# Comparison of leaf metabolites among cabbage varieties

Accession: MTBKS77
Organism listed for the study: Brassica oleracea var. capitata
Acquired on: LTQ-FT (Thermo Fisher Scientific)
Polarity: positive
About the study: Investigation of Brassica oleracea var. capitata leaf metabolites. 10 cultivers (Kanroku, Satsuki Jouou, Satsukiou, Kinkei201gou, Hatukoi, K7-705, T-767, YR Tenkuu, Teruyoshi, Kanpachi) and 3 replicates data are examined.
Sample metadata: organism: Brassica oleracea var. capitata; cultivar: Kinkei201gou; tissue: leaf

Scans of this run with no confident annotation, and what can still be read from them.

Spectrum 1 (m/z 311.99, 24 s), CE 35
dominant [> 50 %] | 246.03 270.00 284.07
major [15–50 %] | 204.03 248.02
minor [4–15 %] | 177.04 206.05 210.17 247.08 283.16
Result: Likely inorganic or metal-containing ion. A better scan would help confirm this. (p = 0.78)

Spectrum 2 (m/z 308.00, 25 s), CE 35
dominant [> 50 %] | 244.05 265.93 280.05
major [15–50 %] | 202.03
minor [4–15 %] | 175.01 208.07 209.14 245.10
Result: Likely inorganic or metal-containing ion. A better scan would help confirm this. (p = 0.78)

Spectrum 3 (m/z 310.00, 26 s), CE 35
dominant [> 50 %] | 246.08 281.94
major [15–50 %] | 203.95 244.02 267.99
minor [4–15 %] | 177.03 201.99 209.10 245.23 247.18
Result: Likely inorganic or metal-containing ion. A better scan would help confirm this. (p = 0.78)

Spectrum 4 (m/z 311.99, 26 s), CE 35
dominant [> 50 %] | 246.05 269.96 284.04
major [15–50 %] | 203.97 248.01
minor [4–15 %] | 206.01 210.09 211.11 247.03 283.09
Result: Likely inorganic or metal-containing ion. A better scan would help confirm this. (p = 0.78)

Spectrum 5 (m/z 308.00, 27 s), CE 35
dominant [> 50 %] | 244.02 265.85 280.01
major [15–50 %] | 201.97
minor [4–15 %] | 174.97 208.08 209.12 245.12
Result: Likely inorganic or metal-containing ion. A better scan would help confirm this. (p = 0.78)

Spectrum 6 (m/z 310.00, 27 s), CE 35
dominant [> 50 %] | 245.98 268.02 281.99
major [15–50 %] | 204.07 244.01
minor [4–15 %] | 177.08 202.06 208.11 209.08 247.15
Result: Likely inorganic or metal-containing ion. A better scan would help confirm this. (p = 0.78)

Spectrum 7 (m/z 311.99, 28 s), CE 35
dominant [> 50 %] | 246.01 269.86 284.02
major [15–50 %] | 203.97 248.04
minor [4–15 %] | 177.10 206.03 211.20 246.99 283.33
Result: Likely inorganic or metal-containing ion. A better scan would help confirm this. (p = 0.78)

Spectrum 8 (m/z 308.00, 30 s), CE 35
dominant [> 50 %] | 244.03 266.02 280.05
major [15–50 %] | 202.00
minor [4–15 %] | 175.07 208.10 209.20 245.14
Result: Likely inorganic or metal-containing ion. A better scan would help confirm this. (p = 0.78)

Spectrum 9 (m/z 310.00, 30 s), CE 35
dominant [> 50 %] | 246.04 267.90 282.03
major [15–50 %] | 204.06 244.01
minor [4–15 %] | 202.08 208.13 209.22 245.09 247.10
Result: Likely inorganic or metal-containing ion. A better scan would help confirm this. (p = 0.78)

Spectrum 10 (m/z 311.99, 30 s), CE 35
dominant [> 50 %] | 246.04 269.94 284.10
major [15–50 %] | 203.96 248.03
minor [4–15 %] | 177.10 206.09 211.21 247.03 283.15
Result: Likely inorganic or metal-containing ion. A better scan would help confirm this. (p = 0.78)

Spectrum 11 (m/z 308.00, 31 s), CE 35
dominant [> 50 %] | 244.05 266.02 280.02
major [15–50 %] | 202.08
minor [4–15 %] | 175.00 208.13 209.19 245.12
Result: Likely inorganic or metal-containing ion. A better scan would help confirm this. (p = 0.78)

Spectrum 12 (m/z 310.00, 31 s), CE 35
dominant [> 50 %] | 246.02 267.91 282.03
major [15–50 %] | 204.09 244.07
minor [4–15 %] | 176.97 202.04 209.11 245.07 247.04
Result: Likely inorganic or metal-containing ion. A better scan would help confirm this. (p = 0.78)

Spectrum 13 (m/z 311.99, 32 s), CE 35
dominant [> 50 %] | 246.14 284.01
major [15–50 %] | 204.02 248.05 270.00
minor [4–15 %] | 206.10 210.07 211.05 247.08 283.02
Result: Likely inorganic or metal-containing ion. A better scan would help confirm this. (p = 0.78)

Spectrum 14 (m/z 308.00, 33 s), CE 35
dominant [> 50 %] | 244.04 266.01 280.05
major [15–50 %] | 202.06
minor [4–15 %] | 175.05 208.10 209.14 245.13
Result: Likely inorganic or metal-containing ion. A better scan would help confirm this. (p = 0.78)

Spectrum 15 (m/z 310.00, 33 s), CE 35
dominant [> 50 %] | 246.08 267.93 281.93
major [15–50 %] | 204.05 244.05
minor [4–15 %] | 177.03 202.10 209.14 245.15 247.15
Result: Likely inorganic or metal-containing ion. A better scan would help confirm this. (p = 0.78)
